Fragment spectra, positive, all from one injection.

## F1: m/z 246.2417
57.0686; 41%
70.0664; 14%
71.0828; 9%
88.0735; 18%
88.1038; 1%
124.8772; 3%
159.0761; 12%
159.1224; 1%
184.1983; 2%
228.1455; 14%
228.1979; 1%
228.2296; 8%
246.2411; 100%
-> Ion formula probably C14H32NO2+. The call may need more than this one scan.

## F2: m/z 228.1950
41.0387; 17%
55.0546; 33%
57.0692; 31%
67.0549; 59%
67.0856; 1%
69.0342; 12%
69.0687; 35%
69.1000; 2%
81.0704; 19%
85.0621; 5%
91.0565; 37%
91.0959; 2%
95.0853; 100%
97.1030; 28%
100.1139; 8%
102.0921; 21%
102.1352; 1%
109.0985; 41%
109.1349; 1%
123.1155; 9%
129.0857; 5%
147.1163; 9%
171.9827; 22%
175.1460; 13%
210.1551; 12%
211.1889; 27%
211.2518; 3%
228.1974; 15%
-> Ion C13H26NO2+, likely [M+H]+ of C13H25NO2; structure open. Confidence 0.82.
Peaks:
  228.1974 C13H26NO2+ precursor
  147.1163 C11H15+ (C2H11NO2 lost)
  123.1155 C9H15+
  102.0921 C5H12NO+
  95.0853 C7H11+
  81.0704 C6H9+
  69.0687 C5H9+
  69.0342 C4H5O+
  67.0549 C5H7+
  57.0692 C4H9+
  55.0546 C4H7+
  41.0387 C3H5+

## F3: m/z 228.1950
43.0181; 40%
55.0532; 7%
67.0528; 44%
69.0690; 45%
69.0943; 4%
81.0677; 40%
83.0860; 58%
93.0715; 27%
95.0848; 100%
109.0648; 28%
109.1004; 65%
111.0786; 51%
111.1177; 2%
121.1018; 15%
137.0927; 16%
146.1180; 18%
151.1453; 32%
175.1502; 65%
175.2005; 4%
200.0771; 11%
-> By mass alone: 146.1180 C7H16NO2+, 109.1004 C8H13+, 95.0848 C7H11+, 83.0860 C6H11+, 69.0690 C5H9+, 55.0532 C4H7+, 43.0181 C2H3O+.

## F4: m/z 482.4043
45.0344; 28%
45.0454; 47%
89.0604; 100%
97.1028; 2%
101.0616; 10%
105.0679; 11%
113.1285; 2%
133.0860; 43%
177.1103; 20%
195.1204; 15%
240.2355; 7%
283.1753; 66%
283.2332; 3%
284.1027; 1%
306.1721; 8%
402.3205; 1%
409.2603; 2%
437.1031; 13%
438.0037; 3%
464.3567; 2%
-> By mass alone: 89.0604 C4H9O2+, 45.0344 C2H5O+. Commonly read as 89.0604 (polyethylene glycol unit), though other structures fit.

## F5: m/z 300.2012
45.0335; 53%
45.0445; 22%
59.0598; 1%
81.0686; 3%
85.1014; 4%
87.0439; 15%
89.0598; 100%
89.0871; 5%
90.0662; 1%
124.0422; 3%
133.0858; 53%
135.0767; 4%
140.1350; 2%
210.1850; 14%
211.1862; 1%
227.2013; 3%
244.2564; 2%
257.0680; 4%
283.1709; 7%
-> Likely Hexaethylene glycol, OCCOCCOCCOCCOCCOCCO (C12H26O7, [M+NH4]+). Confidence 0.87.
Ranked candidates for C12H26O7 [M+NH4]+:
  Hexaethylene glycol, OCCOCCOCCOCCOCCOCCO 0.87
  something else 0.13
Peaks:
  133.0858 C6H13O3+ (piece *CCOCCOCCO)
  89.0598 C4H9O2+ (piece *CCOCCO)
  87.0439 C4H7O2+
  85.1014 C6H13+
  45.0335 C2H5O+

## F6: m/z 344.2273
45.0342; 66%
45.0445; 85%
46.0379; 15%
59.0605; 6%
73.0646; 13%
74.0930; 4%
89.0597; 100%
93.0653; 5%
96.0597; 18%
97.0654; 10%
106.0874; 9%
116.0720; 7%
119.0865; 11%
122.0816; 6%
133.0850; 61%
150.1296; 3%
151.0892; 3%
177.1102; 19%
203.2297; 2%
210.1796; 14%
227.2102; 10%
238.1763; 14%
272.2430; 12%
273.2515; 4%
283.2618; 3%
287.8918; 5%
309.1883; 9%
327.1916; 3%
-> By mass alone: 122.0816 C4H12NO3+, 97.0654 C6H9O+, 89.0597 C4H9O2+, 59.0605 C2H7N2+, 45.0342 C2H5O+. Commonly read as 89.0597 (polyethylene glycol unit), though other structures fit.

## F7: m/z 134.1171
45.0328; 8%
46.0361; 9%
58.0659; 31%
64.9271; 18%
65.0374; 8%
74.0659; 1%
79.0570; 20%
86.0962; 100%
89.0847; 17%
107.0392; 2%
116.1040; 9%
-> Ion C6H16NO2+, likely [M+H]+ of C6H15NO2; structure open. Confidence 0.88.
Peaks:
  86.0962 C5H12N+ (CH4O2 lost)
  65.0374 C5H5+ (CH11NO2 lost)
  58.0659 C3H8N+ (C3H8O2 lost)
  45.0328 C2H5O+ (C4H11NO lost)

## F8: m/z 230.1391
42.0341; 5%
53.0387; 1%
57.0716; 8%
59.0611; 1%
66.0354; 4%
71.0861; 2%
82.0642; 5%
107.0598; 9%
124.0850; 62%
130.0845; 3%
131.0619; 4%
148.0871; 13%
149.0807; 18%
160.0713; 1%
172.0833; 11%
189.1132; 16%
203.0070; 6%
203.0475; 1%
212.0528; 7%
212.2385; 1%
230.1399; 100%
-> The ion is C12H16N5+. This scan alone may not settle the call.

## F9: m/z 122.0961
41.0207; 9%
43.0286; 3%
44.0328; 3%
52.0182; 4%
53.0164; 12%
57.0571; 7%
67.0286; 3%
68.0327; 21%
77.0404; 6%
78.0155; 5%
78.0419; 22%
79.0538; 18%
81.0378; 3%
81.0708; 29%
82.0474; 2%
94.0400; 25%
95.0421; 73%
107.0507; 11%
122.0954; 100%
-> The ion is C8H12N+.

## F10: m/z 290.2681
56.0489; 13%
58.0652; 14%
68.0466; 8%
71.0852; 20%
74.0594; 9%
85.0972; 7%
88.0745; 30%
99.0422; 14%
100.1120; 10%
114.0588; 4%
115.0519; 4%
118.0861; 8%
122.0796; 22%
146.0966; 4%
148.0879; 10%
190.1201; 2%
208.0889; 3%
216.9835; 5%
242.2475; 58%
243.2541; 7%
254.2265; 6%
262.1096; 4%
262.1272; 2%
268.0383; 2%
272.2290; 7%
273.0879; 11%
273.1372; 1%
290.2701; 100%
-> Ion C16H36NO3+, likely [M+H]+ of C16H35NO3; structure open. Confidence 0.72.
Ranked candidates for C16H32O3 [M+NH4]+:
  hydroxyhexadecanoate, CCCCCCCCCCCCCCC(O)C(=O)O 0.07
  16-hydroxypalmitic acid, O=C(O)CCCCCCCCCCCCCCCO 0.04
  2-hydroxyethyl tetradecanoate, CCCCCCCCCCCCCC(=O)OCCO 0.03
  something else 0.86
Peaks:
  290.2701 C16H36NO3+ precursor
  242.2475 C15H32NO+ (CH4O2 lost)
  118.0861 C5H12NO2+
  100.1120 C6H14N+
  88.0745 C4H10NO+
  74.0594 C3H8NO+
  71.0852 C5H11+
  58.0652 C3H8N+
  56.0489 C3H6N+

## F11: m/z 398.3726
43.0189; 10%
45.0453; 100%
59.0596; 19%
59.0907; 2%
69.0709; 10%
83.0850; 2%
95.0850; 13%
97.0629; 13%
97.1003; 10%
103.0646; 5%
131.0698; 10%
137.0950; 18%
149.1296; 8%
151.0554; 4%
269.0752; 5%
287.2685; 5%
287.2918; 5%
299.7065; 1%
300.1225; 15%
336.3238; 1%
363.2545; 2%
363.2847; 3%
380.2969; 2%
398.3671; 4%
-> By mass alone: 97.1003 C7H13+, 95.0850 C7H11+, 69.0709 C5H9+, 59.0596 C2H7N2+. Formula candidates: C23H48N3O2+ (score 0.24, explains 66%).

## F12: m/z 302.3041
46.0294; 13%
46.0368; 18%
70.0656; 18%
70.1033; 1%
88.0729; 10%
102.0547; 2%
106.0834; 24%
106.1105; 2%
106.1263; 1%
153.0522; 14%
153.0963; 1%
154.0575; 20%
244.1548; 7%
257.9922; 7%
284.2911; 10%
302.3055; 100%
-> Ion C18H40NO2+, likely [M+H]+ of C18H39NO2; structure open.

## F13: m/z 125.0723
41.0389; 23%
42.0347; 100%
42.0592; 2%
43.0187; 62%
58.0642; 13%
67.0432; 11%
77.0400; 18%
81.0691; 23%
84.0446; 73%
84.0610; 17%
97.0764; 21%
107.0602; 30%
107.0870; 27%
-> Neutral losses: CO to 97.0764. By mass alone: 107.0602 C6H7N2+, 97.0764 C5H9N2+, 84.0446 C4H6NO+, 43.0187 C2H3O+, 42.0347 C2H4N+, 41.0389 C3H5+. Commonly read as 84.0446 (glutamate or glutamine fragment), though other structures fit.

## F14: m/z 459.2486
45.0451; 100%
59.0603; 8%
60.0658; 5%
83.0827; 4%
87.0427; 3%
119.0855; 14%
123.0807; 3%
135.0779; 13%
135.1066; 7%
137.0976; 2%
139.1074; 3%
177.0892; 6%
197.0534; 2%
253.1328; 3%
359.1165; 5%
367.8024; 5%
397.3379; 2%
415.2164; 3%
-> By mass alone: 119.0855 C9H11+, 59.0603 C2H7N2+.

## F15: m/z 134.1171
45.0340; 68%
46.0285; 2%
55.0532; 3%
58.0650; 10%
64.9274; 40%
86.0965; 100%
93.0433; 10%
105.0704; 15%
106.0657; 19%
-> Ion C6H16NO2+, likely [M+H]+ of C6H15NO2; structure open. Confidence 0.88.
Peaks:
  86.0965 C5H12N+ (CH4O2 lost)
  58.0650 C3H8N+ (C3H8O2 lost)
  45.0340 C2H5O+ (C4H11NO lost)

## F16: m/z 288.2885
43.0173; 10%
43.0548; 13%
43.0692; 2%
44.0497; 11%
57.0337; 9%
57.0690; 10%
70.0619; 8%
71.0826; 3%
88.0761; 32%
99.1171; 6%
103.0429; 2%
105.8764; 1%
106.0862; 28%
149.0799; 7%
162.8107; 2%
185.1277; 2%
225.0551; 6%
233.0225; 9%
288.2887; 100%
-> The ion is C17H38NO2+. Confidence 0.94.
Ranked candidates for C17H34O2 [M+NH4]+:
  Methyl hexadecanoate, CCCCCCCCCCCCCCCC(=O)OC 0.29
  FA 17:0, CCCCCCCCCCCCCCCCC(=O)O 0.14
  something else 0.57
Peaks:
  288.2887 C17H38NO2+ precursor
  106.0862 C4H12NO2+
  99.1171 C7H15+
  88.0761 C4H10NO+
  57.0690 C4H9+
  57.0337 C3H5O+
  44.0497 C2H6N+
  43.0548 C3H7+
  43.0173 C2H3O+

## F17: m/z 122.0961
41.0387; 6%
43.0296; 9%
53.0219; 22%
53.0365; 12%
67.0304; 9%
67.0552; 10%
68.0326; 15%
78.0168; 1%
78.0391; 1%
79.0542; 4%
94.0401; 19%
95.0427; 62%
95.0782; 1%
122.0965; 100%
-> The ion is C8H12N+.

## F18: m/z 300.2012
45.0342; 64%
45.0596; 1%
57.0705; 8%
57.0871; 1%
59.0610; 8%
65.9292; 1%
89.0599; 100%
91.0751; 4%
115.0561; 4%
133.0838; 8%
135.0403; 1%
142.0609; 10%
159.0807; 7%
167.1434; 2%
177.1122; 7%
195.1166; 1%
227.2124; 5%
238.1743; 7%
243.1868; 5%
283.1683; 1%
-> Likely Hexaethylene glycol, OCCOCCOCCOCCOCCOCCO (C12H26O7, [M+NH4]+). Confidence 0.88.
Ranked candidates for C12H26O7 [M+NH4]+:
  Hexaethylene glycol, OCCOCCOCCOCCOCCOCCO 0.88
  something else 0.12
Peaks:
  159.0807 C11H11O+
  91.0751 C4H11O2+ (piece *CCOCCO)
  89.0599 C4H9O2+ (piece *CCOCCO)
  57.0705 C4H9+
  45.0342 C2H5O+

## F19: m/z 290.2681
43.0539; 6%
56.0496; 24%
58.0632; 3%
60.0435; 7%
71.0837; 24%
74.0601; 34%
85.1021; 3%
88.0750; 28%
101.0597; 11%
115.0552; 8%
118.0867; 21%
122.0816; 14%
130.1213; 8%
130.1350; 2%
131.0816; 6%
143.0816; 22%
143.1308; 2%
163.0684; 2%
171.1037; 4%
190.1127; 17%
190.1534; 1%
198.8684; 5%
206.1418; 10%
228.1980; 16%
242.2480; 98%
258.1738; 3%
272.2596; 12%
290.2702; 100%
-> Tentatively N,N-bis(2-hydroxyethyl)dodecan-1-amine oxide, CCCCCCCCCCCC[N+]([O-])(CCO)CCO or a related isomer (C16H35NO3, [M+H]+). Likely class: Organonitrogen compounds. Confidence 0.58.
Ranked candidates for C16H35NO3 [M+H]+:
  N,N-bis(2-hydroxyethyl)dodecan-1-amine oxide, CCCCCCCCCCCC[N+]([O-])(CCO)CCO 0.58
  something else 0.42
Peaks:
  290.2702 C16H36NO3+ precursor
  272.2596 C16H34NO2+ (H2O lost)
  242.2480 C15H32NO+ (CH4O2 lost)
  122.0816 C4H12NO3+
  118.0867 C5H12NO2+
  101.0597 C5H9O2+
  88.0750 C4H10NO+
  74.0601 C3H8NO+
  60.0435 C2H6NO+
  56.0496 C3H6N+
  43.0539 C3H7+

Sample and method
Source: Homo sapiens
Acquired on: 6545 Q-TOF LC/MS
Project: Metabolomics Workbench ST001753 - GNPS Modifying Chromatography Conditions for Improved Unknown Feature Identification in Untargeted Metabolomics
Keywords: GNPS
